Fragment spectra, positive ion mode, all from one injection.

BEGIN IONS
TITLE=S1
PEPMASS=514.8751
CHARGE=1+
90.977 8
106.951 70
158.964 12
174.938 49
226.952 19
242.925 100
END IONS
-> Reads as inorganic or metal-containing ion. Confidence 0.80. Retention 106 s.

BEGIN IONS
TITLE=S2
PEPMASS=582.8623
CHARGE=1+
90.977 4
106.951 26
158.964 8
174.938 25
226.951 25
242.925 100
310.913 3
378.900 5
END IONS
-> Reads as inorganic or metal-containing ion. Confidence 0.80. Retention 106 s.

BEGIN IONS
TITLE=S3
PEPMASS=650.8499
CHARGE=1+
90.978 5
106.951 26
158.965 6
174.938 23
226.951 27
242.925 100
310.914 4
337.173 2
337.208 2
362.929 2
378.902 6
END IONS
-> Reads as inorganic or metal-containing ion. Confidence 0.80. Retention 106 s.

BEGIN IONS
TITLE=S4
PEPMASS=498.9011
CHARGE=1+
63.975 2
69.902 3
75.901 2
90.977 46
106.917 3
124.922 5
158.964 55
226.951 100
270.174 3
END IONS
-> Reads as salt cluster ion (C7H3O10F6Na6+). Confidence 0.96. Retention 107 s.

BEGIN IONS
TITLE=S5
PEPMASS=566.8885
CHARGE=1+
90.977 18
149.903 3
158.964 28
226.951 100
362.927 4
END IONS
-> Reads as inorganic or metal-containing ion. Confidence 0.80. Retention 107 s.

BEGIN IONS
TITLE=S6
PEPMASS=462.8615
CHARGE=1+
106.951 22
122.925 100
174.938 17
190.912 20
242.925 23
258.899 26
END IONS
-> Reads as inorganic or metal-containing ion. Confidence 0.80. Retention 107 s.

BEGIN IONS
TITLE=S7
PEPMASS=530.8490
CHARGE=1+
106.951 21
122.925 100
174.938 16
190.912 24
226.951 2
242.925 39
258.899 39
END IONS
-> Reads as inorganic or metal-containing ion. Confidence 0.80. Retention 107 s.

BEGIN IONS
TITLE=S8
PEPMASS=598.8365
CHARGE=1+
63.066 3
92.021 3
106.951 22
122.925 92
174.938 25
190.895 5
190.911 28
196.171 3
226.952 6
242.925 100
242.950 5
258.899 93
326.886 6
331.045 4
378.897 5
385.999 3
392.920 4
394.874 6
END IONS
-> Reads as inorganic or metal-containing ion. Confidence 0.80. Retention 107 s.

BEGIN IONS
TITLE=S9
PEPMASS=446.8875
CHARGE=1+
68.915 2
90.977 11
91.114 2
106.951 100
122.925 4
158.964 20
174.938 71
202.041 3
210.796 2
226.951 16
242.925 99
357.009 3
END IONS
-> Reads as inorganic or metal-containing ion. Confidence 0.80. Retention 107 s.

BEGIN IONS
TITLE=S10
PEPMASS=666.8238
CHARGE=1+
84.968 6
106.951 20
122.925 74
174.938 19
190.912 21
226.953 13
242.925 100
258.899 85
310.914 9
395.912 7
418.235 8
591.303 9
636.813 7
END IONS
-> Reads as inorganic or metal-containing ion. Confidence 0.80. Retention 107 s.

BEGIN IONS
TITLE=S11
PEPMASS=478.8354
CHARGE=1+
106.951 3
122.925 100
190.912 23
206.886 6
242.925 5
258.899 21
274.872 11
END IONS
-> Reads as inorganic or metal-containing ion. Confidence 0.80. Retention 108 s.

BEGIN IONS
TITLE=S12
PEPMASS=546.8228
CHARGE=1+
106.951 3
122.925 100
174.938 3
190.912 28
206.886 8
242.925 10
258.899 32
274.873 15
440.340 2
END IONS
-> Reads as inorganic or metal-containing ion. Confidence 0.80. Retention 108 s.

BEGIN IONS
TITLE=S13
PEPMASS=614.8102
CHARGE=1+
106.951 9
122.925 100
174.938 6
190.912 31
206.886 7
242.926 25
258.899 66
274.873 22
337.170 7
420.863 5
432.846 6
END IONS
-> Reads as inorganic or metal-containing ion. Confidence 0.80. Retention 108 s.

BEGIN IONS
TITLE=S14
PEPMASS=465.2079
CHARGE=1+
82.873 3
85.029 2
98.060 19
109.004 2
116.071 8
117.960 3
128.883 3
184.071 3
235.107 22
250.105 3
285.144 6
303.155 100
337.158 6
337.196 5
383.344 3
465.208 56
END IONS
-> [M+H]+ of C19H32N2O11; a weak lead is COC1=C(NC(CCC(N)=O)COC2OC(CO)C(O)C(O)C2O)CC(O)(CO)CC1=O or something close to it. Confidence 0.51. Retention 112 s.
Chance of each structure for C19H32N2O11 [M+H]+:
  COC1=C(NC(CCC(N)=O)COC2OC(CO)C(O)C(O)C2O)CC(O)(CO)CC1=O (38%)
  COC1=C(NC(CCC(N)=O)COC2C(CO)OC(O)C(O)C2O)CC(O)(CO)CC1=O (18%)
  COC1=C(NC(CO)CCC(N)=O)CC(CO)(OC2C(CO)OC(O)C(O)C2O)CC1=O (3%)
  none of these (41%)
Assigned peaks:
  465.208 C19H33N2O11+ precursor
  337.196 C14H29N2O7+ (C5H4O4 lost)
  303.155 C13H23N2O6+ (C6H10O5 lost)
  285.144 C13H21N2O5+ (C6H12O6 lost)
  235.107 C12H15N2O3+
  116.071 C5H10NO2+
  98.060 C5H8NO+

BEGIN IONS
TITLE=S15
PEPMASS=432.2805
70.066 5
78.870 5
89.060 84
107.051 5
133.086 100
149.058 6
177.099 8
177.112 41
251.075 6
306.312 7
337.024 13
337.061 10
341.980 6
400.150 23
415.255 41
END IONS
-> [M+NH4]+ of C18H38O10, probably Nonaethylene glycol, OCCOCCOCCOCCOCCOCCOCCOCCOCCO. Confidence 0.84. Retention 234 s.
Chance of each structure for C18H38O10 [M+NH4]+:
  Nonaethylene glycol, OCCOCCOCCOCCOCCOCCOCCOCCOCCO (84%)
  none of these (16%)
Assigned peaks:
  415.255 C18H39O10+ (NH3 lost)
  177.112 C8H17O4+ (*CCOCCOCCOCCO)
  133.086 C6H13O3+ (*CCOCCOCCO)
  89.060 C4H9O2+ (*CCOCCO)

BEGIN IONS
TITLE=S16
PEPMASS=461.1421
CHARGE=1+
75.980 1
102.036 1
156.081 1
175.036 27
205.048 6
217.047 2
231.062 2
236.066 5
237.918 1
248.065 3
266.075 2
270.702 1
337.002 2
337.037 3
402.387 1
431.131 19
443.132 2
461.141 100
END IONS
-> C21H26NaO10+; most likely C21H26O10 as [M+Na]+. No structure assigned. Confidence 0.90. Retention 236 s.
Assigned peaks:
  461.141 C21H26NaO10+ precursor
  443.132 C21H24NaO9+ (H2O lost)
  431.131 C20H24NaO9+ (CH2O lost)
  248.065 C11H13NaO5+•
  236.066 C10H13NaO5+•
  231.062 C11H12NaO4+
  217.047 C10H10NaO4+
  205.048 C9H10NaO4+
  175.036 C8H8NaO3+

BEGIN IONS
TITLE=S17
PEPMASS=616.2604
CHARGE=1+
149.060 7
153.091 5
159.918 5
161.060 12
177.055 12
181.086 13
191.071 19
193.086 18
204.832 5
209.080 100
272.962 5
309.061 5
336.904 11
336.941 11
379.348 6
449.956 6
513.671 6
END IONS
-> [M+NH4]+ of C28H38O14; a weak lead is COc1cc(C=CCO)cc(OC)c1OC(CO)C(O)c1cc(OC)c(OC2OC(CO)C(O)C(O)C2O)c(OC)c1 or something close to it. Confidence 0.52. Retention 251 s.
Chance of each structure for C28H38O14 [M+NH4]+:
  COc1cc(C=CCO)cc(OC)c1OC(CO)C(O)c1cc(OC)c(OC2OC(CO)C(O)C(O)C2O)c(OC)c1 (11%)
  COc1cc(C(O)C(COC2OC(CO)C(O)C(O)C2O)Oc2c(OC)cc(C=CCO)cc2OC)cc(OC)c1O (9%)
  COc1cc(C(O)C(CO)Oc2c(OC)cc(C=CCOC3OC(CO)C(O)C(O)C3O)cc2OC)cc(OC)c1O (4%)
  COc1cc(C(O)C(COC2C(O)OC(CO)C(O)C2O)Oc2c(OC)cc(C=CCO)cc2OC)cc(OC)c1O (3%)
  none of these (73%)
Assigned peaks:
  309.061 C14H13O8+
  209.080 C11H13O4+
  193.086 C11H13O3+
  191.071 C11H11O3+
  181.086 C10H13O3+
  177.055 C10H9O3+
  161.060 C10H9O2+
  153.091 C9H13O2+
  149.060 C9H9O2+

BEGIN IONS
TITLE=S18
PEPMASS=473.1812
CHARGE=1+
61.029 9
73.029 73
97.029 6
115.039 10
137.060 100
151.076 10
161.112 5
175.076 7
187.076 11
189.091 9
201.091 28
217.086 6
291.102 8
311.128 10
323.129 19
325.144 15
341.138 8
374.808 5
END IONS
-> Best ion formula, uncertain: C25H29O9+. Confidence 0.81. Retention 258 s.
Assigned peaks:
  341.138 C20H21O5+ (C5H8O4 lost)
  325.144 C20H21O4+ (C5H8O5 lost)
  323.129 C20H19O4+ (C5H10O5 lost)
  311.128 C19H19O4+ (C6H10O5 lost)
  291.102 C19H15O3+ (C6H14O6 lost)
  217.086 C13H13O3+
  201.091 C13H13O2+
  189.091 C12H13O2+
  187.076 C12H11O2+
  175.076 C11H11O2+
  151.076 C9H11O2+
  137.060 C8H9O2+
  115.039 C5H7O3+
  97.029 C5H5O2+
  73.029 C3H5O2+
  61.029 C2H5O2+

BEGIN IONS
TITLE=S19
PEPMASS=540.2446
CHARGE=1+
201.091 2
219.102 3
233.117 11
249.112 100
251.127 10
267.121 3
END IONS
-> [M+NH4]+ of C26H34O11; a weak lead is COc1cc(C2c3c(cc(OC)c(O)c3OC)CC(CO)C2COC2OCC(O)C(O)C2O)ccc1O or something close to it. Confidence 0.52. Retention 268 s.
Chance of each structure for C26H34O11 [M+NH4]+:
  COc1cc(C2c3c(cc(OC)c(O)c3OC)CC(CO)C2COC2OCC(O)C(O)C2O)ccc1O (14%)
  none of these (86%)
Assigned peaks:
  251.127 C14H19O4+
  249.112 C14H17O4+
  233.117 C14H17O3+

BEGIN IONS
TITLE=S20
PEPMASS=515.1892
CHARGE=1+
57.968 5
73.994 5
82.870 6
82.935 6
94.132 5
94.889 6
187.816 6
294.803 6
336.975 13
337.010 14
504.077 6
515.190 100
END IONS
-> Best ion formula, uncertain: C25H32NaO10+. This scan alone may not settle the call. Retention 272 s.

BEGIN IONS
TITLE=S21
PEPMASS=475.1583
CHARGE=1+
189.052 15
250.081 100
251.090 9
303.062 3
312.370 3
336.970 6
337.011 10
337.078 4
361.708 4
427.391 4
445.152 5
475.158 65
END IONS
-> C22H28NaO10+; most likely C22H28O10 as [M+Na]+. No structure assigned. This scan alone may not settle the call. Confidence 0.85. Retention 275 s.
Assigned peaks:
  475.158 C22H28NaO10+ precursor
  251.090 C11H16NaO5+
  250.081 C11H15NaO5+•
  189.052 C9H10NaO3+

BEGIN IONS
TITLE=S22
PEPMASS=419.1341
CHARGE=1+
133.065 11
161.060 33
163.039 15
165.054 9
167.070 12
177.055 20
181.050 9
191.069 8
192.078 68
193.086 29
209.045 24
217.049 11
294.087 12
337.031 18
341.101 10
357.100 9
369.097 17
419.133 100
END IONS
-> C21H23O9+; most likely C21H22O9 as [M+H]+. No structure assigned. Confidence 0.71. Retention 287 s.
Chance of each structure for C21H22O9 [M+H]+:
  COc1cc(C2Oc3cc(C=CC(=O)O)cc(OC)c3OC2CO)cc(OC)c1O (in silico) (12%)
  COc1cc(C2Oc3c(OC)cc4c(c3OC2CO)OC(=O)CC4)cc(OC)c1O (in silico) (7%)
  COC(=O)C=Cc1cc(OC)c2c(c1)OC(c1cc(O)c(O)c(OC)c1)C(CO)O2 (4%)
  none of these (77%)
Assigned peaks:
  419.133 C21H23O9+ precursor
  369.097 C20H17O7+ (CH6O2 lost)
  341.101 C19H17O6+ (C2H6O3 lost)
  217.049 C12H9O4+
  209.045 C10H9O5+
  193.086 C11H13O3+
  192.078 C11H12O3+•
  191.069 C11H11O3+
  181.050 C9H9O4+
  177.055 C10H9O3+
  167.070 C9H11O3+
  165.054 C9H9O3+
  163.039 C9H7O3+
  161.060 C10H9O2+
  133.065 C9H9O+

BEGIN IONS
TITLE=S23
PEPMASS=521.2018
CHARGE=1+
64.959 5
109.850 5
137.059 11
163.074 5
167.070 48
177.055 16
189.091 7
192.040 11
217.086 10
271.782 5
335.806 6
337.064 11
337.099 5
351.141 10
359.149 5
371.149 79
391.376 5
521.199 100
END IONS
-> Best ion formula, uncertain: C26H33O11+. Confidence 0.54. Retention 304 s.
Assigned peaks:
  521.199 C26H33O11+ precursor
  371.149 C21H23O6+ (C5H10O5 lost)
  359.149 C20H23O6+ (C6H10O5 lost)
  217.086 C13H13O3+
  189.091 C12H13O2+
  177.055 C10H9O3+
  167.070 C9H11O3+
  137.059 C8H9O2+

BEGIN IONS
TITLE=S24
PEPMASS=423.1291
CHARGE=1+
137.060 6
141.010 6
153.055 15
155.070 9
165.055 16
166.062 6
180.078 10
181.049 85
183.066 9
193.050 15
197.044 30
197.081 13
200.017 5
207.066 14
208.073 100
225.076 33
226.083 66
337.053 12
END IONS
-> [M+H]+ of C20H22O10; a weak lead is COc1cc(C(=O)C(CO)Oc2c(OC)cc(C(=O)O)cc2OC)cc(OC)c1O or something close to it. Confidence 0.52. Retention 307 s.
Chance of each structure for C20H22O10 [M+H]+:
  COc1cc(C(=O)C(CO)Oc2c(OC)cc(C(=O)O)cc2OC)cc(OC)c1O (45%)
  none of these (55%)
Assigned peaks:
  226.083 C11H14O5+•
  225.076 C11H13O5+ (C9H10O5 lost)
  208.073 C11H12O4+•
  207.066 C11H11O4+
  197.081 C10H13O4+
  197.044 C9H9O5+
  193.050 C10H9O4+
  183.066 C9H11O4+
  181.049 C9H9O4+
  180.078 C10H12O3+•
  165.055 C9H9O3+
  155.070 C8H11O3+
  153.055 C8H9O3+
  137.060 C8H9O2+

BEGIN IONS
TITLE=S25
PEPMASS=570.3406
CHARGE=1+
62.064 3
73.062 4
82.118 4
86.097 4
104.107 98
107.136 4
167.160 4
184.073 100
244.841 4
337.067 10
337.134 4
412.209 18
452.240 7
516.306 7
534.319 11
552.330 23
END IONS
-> Tentatively the lipid LPC 18:1;O3 (C26H52NO10P, [M+H]+). Confidence 0.93. Retention 311 s.
Assigned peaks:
  552.330 C26H51NO9P+ (H2O lost)
  534.319 C26H49NO8P+ (2 H2O lost)
  452.240 C20H39NO8P+ (C6H14O2 lost)
  412.209 C17H35NO8P+ (C9H18O2 lost)
  184.073 C5H15NO4P+
  104.107 C5H14NO+
  86.097 C5H12N+

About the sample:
Organism: Litchi chinensis
Instrument: Orbitrap Fusion
Setting: botanical garden, adult live plants
Material: stem
Project: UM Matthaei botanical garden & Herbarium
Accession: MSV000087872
